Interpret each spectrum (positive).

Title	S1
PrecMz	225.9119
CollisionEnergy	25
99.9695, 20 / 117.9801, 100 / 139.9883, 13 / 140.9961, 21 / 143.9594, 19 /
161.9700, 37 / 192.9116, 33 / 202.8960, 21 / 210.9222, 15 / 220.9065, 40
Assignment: Likely inorganic or metal-containing ion.

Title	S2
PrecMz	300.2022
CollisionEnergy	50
82.9449, 5 / 87.0439, 5 [C4H7O2+] / 89.0599, 100 [C4H9O2+] / 121.9971, 3 / 130.0860, 7 /
133.0860, 4 / 194.0730, 3
Assignment: [M+NH4]+ of C12H26O7, probably Hexaethylene glycol, OCCOCCOCCOCCOCCOCCO. Class: Organooxygen compounds.
Possible structures for C12H26O7 [M+NH4]+ (probability): Hexaethylene glycol, OCCOCCOCCOCCOCCOCCO, p=87%; something else, p=13%

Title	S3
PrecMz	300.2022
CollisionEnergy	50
82.9449, 5 / 87.0437, 5 [C4H7O2+] / 89.0599, 100 [C4H9O2+] / 104.8575, 4 / 115.0563, 4 /
184.8894, 5 / 294.2493, 4
Assignment: [M+NH4]+ of C12H26O7, probably Hexaethylene glycol, OCCOCCOCCOCCOCCOCCO. Class: Organooxygen compounds.
Possible structures for C12H26O7 [M+NH4]+ (probability): Hexaethylene glycol, OCCOCCOCCOCCOCCOCCO, p=88%; something else, p=12%

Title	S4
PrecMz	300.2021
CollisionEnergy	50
57.0506, 4 / 89.0599, 100 [C4H9O2+] / 130.0863, 4 / 133.0861, 4 / 189.8930, 3
Assignment: [M+NH4]+ of C12H26O7; best candidate, uncertain: Hexaethylene glycol, OCCOCCOCCOCCOCCOCCO. Class: Organooxygen compounds.
Possible structures for C12H26O7 [M+NH4]+ (probability): Hexaethylene glycol, OCCOCCOCCOCCOCCOCCO, p=62%; CC(OCCOCCO)OC(C)OCCOCCO, p=3%; something else, p=35%

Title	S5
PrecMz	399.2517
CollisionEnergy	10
199.0730, 5 [C6H16O5P+] / 299.1625, 27 [C12H28O6P+] / 317.8692, 2 / 335.1671, 2 / 358.1321, 2 /
358.8383, 3 / 359.1418, 4 / 376.9034, 2 / 377.1524, 2 / 399.2513, 100 [C18H40O7P+ (precursor)]
Assignment: [M+H]+ of C18H39O7P; best candidate, uncertain: Tri(butoxyethyl)phosphate, CCCCOCCOP(=O)(OCCOCCCC)OCCOCCCC. Class: Organic phosphoric acids and derivatives.

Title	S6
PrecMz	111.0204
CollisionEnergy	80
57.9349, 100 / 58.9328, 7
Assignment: Likely inorganic or metal-containing ion.

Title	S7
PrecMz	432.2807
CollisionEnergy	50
80.9478, 12 / 89.0598, 100 [C4H9O2+] / 90.9766, 13 / 133.0857, 14 [C6H13O3+] / 178.2272, 9 /
184.8888, 10 / 228.9980, 22 / 310.8182, 6 / 322.7650, 7 / 412.9568, 6
Assignment: [M+NH4]+ of C18H38O10, probably Nonaethylene glycol, OCCOCCOCCOCCOCCOCCOCCOCCOCCO. Class: Organooxygen compounds.
Possible structures for C18H38O10 [M+NH4]+ (probability): Nonaethylene glycol, OCCOCCOCCOCCOCCOCCOCCOCCOCCO, p=74%; something else, p=26%

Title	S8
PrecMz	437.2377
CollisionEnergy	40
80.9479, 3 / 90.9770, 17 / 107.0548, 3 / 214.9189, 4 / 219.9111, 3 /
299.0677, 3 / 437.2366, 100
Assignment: Best ion formula, uncertain: C18H38NaO10+. Another ion of the same compound would help confirm this.

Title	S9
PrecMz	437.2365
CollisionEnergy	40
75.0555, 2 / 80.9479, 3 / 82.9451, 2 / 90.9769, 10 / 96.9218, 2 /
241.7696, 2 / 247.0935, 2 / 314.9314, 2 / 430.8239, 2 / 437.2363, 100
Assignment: The ion is C18H38NaO10+. Another ion of the same compound would help confirm this.

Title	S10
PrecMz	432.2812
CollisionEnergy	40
80.9478, 14 / 82.9448, 6 / 87.0440, 8 [C4H7O2+] / 89.0598, 100 [C4H9O2+] / 90.9766, 13 /
133.0860, 33 [C6H13O3+] / 223.8312, 6 / 228.9976, 29 / 254.9380, 6 / 429.0449, 7
Assignment: [M+NH4]+ of C18H38O10, probably Nonaethylene glycol, OCCOCCOCCOCCOCCOCCOCCOCCOCCO. Class: Organooxygen compounds.
Possible structures for C18H38O10 [M+NH4]+ (probability): Nonaethylene glycol, OCCOCCOCCOCCOCCOCCOCCOCCOCCO, p=75%; something else, p=25%

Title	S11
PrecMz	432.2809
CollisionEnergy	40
66.8962, 5 / 80.9478, 12 / 87.0443, 6 [C4H7O2+] / 89.0599, 100 [C4H9O2+] / 90.9766, 19 /
133.0861, 32 [C6H13O3+] / 184.8891, 6 / 228.9979, 33 / 337.3283, 5 / 386.3443, 6
Assignment: [M+NH4]+ of C18H38O10, probably Nonaethylene glycol, OCCOCCOCCOCCOCCOCCOCCOCCOCCO. Class: Organooxygen compounds.
Possible structures for C18H38O10 [M+NH4]+ (probability): Nonaethylene glycol, OCCOCCOCCOCCOCCOCCOCCOCCOCCO, p=74%; something else, p=26%

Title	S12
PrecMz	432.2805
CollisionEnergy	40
80.9478, 16 / 89.0599, 100 [C4H9O2+] / 90.9770, 18 / 115.0558, 7 / 133.0860, 31 [C6H13O3+] /
184.8889, 10 / 198.9876, 5 / 202.9829, 5 / 228.9983, 41 / 230.9938, 5
Assignment: [M+NH4]+ of C18H38O10, probably Nonaethylene glycol, OCCOCCOCCOCCOCCOCCOCCOCCOCCO. Class: Organooxygen compounds.
Possible structures for C18H38O10 [M+NH4]+ (probability): Nonaethylene glycol, OCCOCCOCCOCCOCCOCCOCCOCCOCCO, p=73%; something else, p=27%

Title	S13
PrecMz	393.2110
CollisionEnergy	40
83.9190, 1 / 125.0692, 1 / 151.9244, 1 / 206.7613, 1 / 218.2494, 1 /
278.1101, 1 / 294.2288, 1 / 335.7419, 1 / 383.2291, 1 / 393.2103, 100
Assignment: Best ion formula, uncertain: C16H34NaO9+. This scan alone may not settle the call.

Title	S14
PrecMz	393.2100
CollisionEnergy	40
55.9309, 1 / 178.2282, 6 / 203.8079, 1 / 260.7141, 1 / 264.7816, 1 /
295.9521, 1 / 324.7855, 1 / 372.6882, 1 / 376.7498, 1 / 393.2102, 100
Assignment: The ion is C16H34NaO9+. This scan alone may not settle the call.

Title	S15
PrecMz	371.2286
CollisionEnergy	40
80.9480, 4 / 87.0442, 6 [C4H7O2+] / 89.0600, 100 [C4H9O2+] / 90.9767, 10 / 91.0575, 6 /
101.0599, 11 [C5H9O2+] / 111.0441, 9 [C6H7O2+] / 133.0863, 13 [C6H13O3+] / 276.8637, 4 / 285.0095, 5
Assignment: [M+H]+ of C16H34O9, probably Octaethylene glycol, OCCOCCOCCOCCOCCOCCOCCOCCO. Class: Organooxygen compounds.
Possible structures for C16H34O9 [M+H]+ (probability): Octaethylene glycol, OCCOCCOCCOCCOCCOCCOCCOCCO, p=76%; something else, p=24%

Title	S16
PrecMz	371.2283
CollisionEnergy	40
87.0442, 5 [C4H7O2+] / 89.0601, 100 [C4H9O2+] / 90.9769, 6 / 91.0575, 4 / 115.1024, 4 /
133.0861, 14 [C6H13O3+] / 205.1685, 4 / 229.2774, 4 / 335.3782, 4 / 349.2361, 4
Assignment: [M+H]+ of C16H34O9; best candidate, uncertain: Octaethylene glycol, OCCOCCOCCOCCOCCOCCOCCOCCO. This scan alone may not settle the call.
Possible structures for C16H34O9 [M+H]+ (probability): Octaethylene glycol, OCCOCCOCCOCCOCCOCCOCCOCCO, p=64%; something else, p=36%

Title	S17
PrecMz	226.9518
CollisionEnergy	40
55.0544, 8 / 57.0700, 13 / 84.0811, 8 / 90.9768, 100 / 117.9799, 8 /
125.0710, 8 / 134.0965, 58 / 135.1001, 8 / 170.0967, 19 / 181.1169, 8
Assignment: No formula scored well. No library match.

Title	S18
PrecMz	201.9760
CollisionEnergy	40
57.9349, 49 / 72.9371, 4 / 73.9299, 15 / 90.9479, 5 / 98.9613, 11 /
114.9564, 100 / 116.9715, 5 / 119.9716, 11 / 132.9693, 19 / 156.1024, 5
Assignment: Likely inorganic or metal-containing ion.

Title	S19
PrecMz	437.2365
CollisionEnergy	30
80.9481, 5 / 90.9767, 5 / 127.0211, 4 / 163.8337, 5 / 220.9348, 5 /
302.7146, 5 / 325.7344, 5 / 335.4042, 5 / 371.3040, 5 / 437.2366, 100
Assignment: The ion is C18H38NaO10+. Another ion of the same compound would help confirm this.

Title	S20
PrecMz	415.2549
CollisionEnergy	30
89.0600, 100 [C4H9O2+] / 91.0574, 8 / 106.0753, 5 / 133.0864, 53 [C6H13O3+] / 158.9929, 6 [C5H3O6+] /
305.0743, 8 / 327.9427, 6 / 342.7121, 6 / 350.3906, 7 / 387.1296, 5
Assignment: [M+H]+ of C18H38O10; a weak lead is Nonaethylene glycol, OCCOCCOCCOCCOCCOCCOCCOCCOCCO or something close to it. Another ion of the same compound would help confirm this.

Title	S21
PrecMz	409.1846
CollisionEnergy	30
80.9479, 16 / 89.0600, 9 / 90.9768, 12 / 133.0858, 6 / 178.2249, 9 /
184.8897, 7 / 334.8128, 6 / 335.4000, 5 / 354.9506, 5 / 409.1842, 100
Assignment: Best ion formula, uncertain: C16H34KO9+. Another ion of the same compound would help confirm this.

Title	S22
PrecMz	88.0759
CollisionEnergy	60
55.0633, 3 / 56.0496, 100 [C3H6N+ (loss of CH4O)] / 58.0289, 33 [C2H4NO+ (loss of C2H6)] / 71.9902, 26 / 72.9982, 39 /
78.8712, 7
Assignment: C4H10NO+; most likely C4H9NO as [M+H]+. No structure assigned.
Possible structures for C4H9NO [M+H]+ (probability): Dimethylacetamide, CC(=O)N(C)C, p=44%; N-methylpropanamide, CCC(=O)NC, p=4%; something else, p=52%

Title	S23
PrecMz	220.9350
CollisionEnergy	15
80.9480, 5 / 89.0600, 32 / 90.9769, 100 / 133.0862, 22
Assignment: Likely inorganic or metal-containing ion. This scan alone may not settle the call.

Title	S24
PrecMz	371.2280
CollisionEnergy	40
80.9478, 5 / 87.0441, 4 [C4H7O2+] / 89.0599, 100 [C4H9O2+] / 90.9767, 5 / 133.0860, 15 [C6H13O3+] /
184.8888, 11 / 193.0445, 6 / 221.0568, 22 / 228.9981, 8 / 239.0671, 8
Assignment: [M+H]+ of C16H34O9; best candidate, uncertain: Octaethylene glycol, OCCOCCOCCOCCOCCOCCOCCOCCO.
Possible structures for C16H34O9 [M+H]+ (probability): Octaethylene glycol, OCCOCCOCCOCCOCCOCCOCCOCCO, p=69%; something else, p=31%

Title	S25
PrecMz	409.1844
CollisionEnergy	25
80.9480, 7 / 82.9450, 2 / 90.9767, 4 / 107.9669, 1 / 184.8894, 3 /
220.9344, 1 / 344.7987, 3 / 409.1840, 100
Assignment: Best ion formula, uncertain: C16H34KO9+. Another ion of the same compound would help confirm this.

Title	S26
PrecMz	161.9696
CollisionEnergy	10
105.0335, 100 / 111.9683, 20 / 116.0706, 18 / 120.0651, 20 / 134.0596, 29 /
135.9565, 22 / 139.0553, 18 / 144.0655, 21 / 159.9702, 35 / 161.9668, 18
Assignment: No formula scored well. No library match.

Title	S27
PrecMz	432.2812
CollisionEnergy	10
125.9795, 3 / 133.0858, 5 [C6H13O3+] / 177.1122, 5 [C8H17O4+] / 187.9144, 3 / 226.9508, 5 /
228.9981, 8 / 296.8657, 10 / 364.9727, 8 / 415.2534, 100 [C18H39O10+ (loss of NH3)] / 432.2805, 72 [C18H42NO10+ (precursor)]
Assignment: [M+NH4]+ of C18H38O10, probably Nonaethylene glycol, OCCOCCOCCOCCOCCOCCOCCOCCOCCO. Class: Organooxygen compounds. This scan alone may not settle the call.
Possible structures for C18H38O10 [M+NH4]+ (probability): Nonaethylene glycol, OCCOCCOCCOCCOCCOCCOCCOCCOCCO, p=70%; something else, p=30%

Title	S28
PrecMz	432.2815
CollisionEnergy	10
89.0595, 3 / 133.0858, 5 [C6H13O3+] / 177.1121, 5 [C8H17O4+] / 178.2253, 9 / 228.9981, 5 /
296.8662, 7 / 364.9713, 3 / 415.2538, 100 [C18H39O10+ (loss of NH3)] / 432.2805, 61 [C18H42NO10+ (precursor)]
Assignment: [M+NH4]+ of C18H38O10, probably Nonaethylene glycol, OCCOCCOCCOCCOCCOCCOCCOCCOCCO.
Possible structures for C18H38O10 [M+NH4]+ (probability): Nonaethylene glycol, OCCOCCOCCOCCOCCOCCOCCOCCOCCO, p=74%; something else, p=26%

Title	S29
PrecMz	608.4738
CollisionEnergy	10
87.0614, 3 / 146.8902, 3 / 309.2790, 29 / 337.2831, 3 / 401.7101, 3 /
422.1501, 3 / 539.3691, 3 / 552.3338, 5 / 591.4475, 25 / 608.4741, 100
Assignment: Neutral losses: NH3 to 591.4475. Formula candidates: C32H66NO9+, score 0.42. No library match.

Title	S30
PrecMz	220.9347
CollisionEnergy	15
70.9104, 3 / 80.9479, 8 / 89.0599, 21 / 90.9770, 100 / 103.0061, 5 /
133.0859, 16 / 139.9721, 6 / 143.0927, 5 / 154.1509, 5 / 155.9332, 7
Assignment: Likely inorganic or metal-containing ion. This scan alone may not settle the call.

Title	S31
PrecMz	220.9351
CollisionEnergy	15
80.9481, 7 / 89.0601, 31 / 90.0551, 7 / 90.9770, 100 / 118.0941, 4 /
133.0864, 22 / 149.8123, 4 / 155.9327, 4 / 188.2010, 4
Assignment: Likely inorganic or metal-containing ion. This scan alone may not settle the call.

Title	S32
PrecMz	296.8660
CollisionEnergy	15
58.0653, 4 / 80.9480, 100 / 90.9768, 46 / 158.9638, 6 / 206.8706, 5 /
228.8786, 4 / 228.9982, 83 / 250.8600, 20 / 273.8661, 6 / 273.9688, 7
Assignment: Likely inorganic or metal-containing ion.

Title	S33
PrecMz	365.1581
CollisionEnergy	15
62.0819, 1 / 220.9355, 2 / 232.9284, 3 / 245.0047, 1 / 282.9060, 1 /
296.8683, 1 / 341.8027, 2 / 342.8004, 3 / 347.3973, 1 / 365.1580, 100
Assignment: The ion is C14H30KO8+. Another ion of the same compound would help confirm this.

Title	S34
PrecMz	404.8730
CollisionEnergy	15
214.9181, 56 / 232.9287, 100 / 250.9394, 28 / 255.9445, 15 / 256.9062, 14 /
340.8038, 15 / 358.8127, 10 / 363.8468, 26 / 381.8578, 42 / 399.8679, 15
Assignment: Likely inorganic or metal-containing ion.

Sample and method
Species named by the depositors: Homo sapiens
Project: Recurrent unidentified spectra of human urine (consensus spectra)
